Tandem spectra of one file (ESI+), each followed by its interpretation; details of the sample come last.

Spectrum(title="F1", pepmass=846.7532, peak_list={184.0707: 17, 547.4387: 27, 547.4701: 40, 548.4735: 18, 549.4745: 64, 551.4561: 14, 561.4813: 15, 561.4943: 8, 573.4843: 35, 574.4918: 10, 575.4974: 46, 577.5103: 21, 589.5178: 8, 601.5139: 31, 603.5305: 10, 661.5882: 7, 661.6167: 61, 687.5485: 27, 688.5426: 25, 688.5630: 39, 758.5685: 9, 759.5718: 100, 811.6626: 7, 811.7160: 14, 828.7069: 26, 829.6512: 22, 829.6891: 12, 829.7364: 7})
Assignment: The ion is C53H100NO6+. Observed at 528 s.

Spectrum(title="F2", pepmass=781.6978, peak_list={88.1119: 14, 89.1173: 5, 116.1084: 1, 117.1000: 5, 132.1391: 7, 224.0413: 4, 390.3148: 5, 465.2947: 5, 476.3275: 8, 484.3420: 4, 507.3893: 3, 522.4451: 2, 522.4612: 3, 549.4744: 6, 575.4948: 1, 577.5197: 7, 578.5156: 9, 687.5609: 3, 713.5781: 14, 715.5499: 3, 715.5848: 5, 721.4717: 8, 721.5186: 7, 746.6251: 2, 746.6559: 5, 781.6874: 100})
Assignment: By mass alone: 132.1391 C7H18NO+, 88.1119 C5H14N+. No formula scored well. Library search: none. Observed at 530 s.

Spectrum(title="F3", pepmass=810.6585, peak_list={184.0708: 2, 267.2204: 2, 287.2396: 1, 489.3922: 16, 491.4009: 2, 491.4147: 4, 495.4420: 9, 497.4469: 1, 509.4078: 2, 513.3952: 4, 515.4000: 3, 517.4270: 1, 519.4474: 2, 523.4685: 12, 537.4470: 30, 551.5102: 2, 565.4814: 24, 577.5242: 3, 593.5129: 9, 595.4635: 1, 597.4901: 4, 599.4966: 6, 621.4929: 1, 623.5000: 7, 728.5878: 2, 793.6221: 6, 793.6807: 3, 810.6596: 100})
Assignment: The ion is C51H88NO6+. Likely class: Glycerolipids. Estimated probability 0.97. Observed at 541 s.
Peaks: 810.6596 C51H88NO6+ precursor | 597.4901 C39H65O4+ | 593.5129 C37H69O5+ | 577.5242 C40H67NO+• | 565.4814 C35H65O5+ | 517.4270 C33H57O4+ | 515.4000 C32H53NO4+• | 513.3952 C33H53O4+ | 495.4420 C31H59O4+ | 491.4147 C34H53NO+• | 489.3922 C31H53O4+

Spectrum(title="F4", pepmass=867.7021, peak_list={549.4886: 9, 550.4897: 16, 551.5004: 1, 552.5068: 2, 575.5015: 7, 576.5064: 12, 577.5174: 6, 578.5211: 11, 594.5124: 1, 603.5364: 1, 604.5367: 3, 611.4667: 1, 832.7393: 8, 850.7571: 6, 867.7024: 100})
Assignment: The ion is C53H96NaO7+. Another ion of the same compound would help confirm this. Observed at 557 s.

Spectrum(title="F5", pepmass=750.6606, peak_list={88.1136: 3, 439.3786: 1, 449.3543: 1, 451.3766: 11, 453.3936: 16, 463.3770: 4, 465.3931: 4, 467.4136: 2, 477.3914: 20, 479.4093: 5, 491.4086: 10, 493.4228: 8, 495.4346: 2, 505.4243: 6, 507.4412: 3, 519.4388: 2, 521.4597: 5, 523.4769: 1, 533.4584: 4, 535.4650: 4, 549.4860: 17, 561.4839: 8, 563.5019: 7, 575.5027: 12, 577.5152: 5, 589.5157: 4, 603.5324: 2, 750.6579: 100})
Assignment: The ion is C46H88NO6+. Estimated probability 0.97. Observed at 566 s.
Peaks: 750.6579 C46H88NO6+ precursor | 603.5324 C39H71O4+ | 575.5027 C37H67O4+ | 563.5019 C36H67O4+ | 549.4860 C35H65O4+ | 533.4584 C34H61O4+ | 521.4597 C33H61O4+ | 519.4388 C33H59O4+ | 507.4412 C32H59O4+ | 505.4243 C32H57O4+ | 493.4228 C31H57O4+ | 491.4086 C31H55O4+ | 479.4093 C30H55O4+ | 465.3931 C29H53O4+ | 463.3770 C29H51O4+ | 453.3936 C28H53O4+ | 451.3766 C28H51O4+ | 439.3786 C27H51O4+

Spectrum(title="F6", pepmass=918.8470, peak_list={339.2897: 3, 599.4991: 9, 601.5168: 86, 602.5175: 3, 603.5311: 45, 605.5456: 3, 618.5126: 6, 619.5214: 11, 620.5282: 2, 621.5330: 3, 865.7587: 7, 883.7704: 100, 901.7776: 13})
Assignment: The ion is C58H112NO6+. Much of the strong signal is not assigned to this ion. Observed at 567 s.

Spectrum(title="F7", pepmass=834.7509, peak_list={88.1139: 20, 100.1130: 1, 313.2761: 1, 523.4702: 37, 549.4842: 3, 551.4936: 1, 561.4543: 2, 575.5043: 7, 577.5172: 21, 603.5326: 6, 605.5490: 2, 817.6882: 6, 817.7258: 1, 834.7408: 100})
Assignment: Tentative composition C52H100NO6+. Estimated probability 0.63. Observed at 576 s.
Peaks: 605.5490 C39H73O4+ | 603.5326 C39H71O4+ | 577.5172 C37H69O4+ | 575.5043 C37H67O4+ | 523.4702 C33H63O4+

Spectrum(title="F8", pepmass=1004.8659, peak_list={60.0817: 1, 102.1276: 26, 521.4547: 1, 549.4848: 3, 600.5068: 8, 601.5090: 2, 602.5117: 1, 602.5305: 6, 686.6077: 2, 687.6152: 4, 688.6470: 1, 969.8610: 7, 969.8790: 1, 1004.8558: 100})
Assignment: Tentative composition C65H114NO6+. A better scan would help confirm this. Estimated probability 0.69. Observed at 600 s.
Peaks: 1004.8558 C65H114NO6+ precursor | 687.6152 C44H81NO4+• | 686.6077 C44H80NO4+ | 602.5305 C42H68NO+

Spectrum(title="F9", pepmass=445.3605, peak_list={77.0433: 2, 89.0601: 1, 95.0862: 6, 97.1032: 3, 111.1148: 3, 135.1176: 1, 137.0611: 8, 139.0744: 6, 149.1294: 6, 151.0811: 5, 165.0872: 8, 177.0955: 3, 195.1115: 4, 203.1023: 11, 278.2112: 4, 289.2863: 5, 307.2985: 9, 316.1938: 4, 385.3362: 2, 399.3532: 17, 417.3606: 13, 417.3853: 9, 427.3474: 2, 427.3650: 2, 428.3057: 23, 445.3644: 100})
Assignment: By mass alone: 135.1176 C10H15+, 95.0862 C7H11+. No formula scored well. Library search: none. Observed at 606 s.

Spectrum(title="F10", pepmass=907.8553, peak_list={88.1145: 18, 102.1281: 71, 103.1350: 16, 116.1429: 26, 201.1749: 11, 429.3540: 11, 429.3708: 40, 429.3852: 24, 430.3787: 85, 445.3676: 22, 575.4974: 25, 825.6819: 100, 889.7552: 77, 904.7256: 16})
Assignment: By mass alone: 116.1429 C7H18N+, 102.1281 C6H16N+. No formula scored well. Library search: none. Observed at 608 s.

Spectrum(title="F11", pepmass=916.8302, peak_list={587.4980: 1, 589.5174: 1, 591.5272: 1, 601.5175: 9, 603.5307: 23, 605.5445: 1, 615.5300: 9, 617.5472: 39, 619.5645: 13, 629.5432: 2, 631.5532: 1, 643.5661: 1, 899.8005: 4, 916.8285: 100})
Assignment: Tentative composition C56H111NNaO6+. Another ion of the same compound would help confirm this. Estimated probability 0.82. Observed at 646 s.
Peaks: 916.8285 C56H111NNaO6+ precursor | 899.8005 C56H108NaO6+ loss of NH3 | 617.5472 C38H74NaO4+ | 615.5300 C38H72NaO4+ | 603.5307 C37H72NaO4+ | 601.5175 C37H70NaO4+

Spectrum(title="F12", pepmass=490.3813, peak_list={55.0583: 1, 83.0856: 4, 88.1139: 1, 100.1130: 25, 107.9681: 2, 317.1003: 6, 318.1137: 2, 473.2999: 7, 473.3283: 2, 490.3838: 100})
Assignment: By mass alone: 100.1130 C6H14N+, 83.0856 C6H11+. No formula scored well. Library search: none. Observed at 699 s.

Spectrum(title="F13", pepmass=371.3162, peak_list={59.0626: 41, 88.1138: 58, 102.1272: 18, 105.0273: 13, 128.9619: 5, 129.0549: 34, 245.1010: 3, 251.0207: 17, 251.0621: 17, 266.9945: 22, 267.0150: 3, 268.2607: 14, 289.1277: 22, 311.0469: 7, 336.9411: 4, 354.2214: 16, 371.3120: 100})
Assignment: By mass alone: 129.0549 C6H9O3+, 102.1272 C6H16N+. No formula scored well. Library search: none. Observed at 842 s.

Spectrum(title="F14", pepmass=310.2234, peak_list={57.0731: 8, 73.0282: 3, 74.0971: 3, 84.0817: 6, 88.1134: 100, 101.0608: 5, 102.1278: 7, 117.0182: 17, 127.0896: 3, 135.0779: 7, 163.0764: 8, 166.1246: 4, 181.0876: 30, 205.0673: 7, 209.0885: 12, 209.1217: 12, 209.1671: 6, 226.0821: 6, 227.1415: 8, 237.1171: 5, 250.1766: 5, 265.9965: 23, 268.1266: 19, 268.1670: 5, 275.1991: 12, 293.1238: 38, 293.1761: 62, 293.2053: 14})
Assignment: By mass alone: 102.1278 C6H16N+, 84.0817 C5H10N+. No formula scored well. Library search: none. Observed at 875 s.

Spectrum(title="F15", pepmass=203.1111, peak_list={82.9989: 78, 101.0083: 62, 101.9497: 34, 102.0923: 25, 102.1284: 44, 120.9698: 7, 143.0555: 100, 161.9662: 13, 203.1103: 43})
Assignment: No formula scored well. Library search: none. Observed at 887 s.

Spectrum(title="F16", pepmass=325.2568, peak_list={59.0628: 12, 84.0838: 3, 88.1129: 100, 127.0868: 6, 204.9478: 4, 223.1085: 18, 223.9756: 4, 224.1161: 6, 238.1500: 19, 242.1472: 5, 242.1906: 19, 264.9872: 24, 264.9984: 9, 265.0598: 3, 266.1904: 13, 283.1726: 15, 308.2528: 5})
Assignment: By mass alone: 88.1129 C5H14N+. No formula scored well. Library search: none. Observed at 930 s.

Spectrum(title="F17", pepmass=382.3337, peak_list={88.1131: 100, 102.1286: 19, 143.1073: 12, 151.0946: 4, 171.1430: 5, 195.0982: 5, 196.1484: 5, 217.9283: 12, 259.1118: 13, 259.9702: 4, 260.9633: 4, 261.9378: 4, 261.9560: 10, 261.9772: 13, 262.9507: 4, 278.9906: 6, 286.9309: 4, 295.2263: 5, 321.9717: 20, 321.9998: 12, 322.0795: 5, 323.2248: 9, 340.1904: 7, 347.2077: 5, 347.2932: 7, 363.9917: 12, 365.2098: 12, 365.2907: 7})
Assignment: By mass alone: 143.1073 C8H15O2+, 102.1286 C6H16N+, 88.1131 C5H14N+. No formula scored well. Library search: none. Observed at 957 s.

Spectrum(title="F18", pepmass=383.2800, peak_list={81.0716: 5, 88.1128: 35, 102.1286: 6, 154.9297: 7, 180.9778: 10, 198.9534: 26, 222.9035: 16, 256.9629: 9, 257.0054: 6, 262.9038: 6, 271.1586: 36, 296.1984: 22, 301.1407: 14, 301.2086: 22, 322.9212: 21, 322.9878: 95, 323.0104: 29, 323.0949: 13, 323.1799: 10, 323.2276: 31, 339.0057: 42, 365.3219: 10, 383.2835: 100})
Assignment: By mass alone: 102.1286 C6H16N+, 88.1128 C5H14N+. No formula scored well. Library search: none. Observed at 975 s.

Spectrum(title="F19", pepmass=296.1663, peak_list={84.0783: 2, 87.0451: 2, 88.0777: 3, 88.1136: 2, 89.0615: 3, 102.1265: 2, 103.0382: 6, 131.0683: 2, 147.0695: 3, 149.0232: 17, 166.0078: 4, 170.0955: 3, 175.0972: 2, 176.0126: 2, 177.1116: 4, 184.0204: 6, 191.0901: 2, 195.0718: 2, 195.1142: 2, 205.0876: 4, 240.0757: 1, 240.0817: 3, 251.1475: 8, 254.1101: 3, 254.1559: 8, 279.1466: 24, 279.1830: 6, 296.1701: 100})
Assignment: Precursor loses C2H2O to 254.1559. No formula scored well. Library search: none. Observed at 992 s.

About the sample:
Study design: Study of how chronic exercise training and an acute exercise session affect metabolic risk factors and adipose tissue in overweight adults. Adipose tissue was sampled before and one hour after a 1 h exercise session. Pooled plasma, lipid standards and experiment pools serve as controls.
Run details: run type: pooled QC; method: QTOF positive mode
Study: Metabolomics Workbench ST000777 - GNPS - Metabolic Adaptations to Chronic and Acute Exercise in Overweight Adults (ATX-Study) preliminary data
Tags: Metabolomics Workbench, ST000777, MS analysis
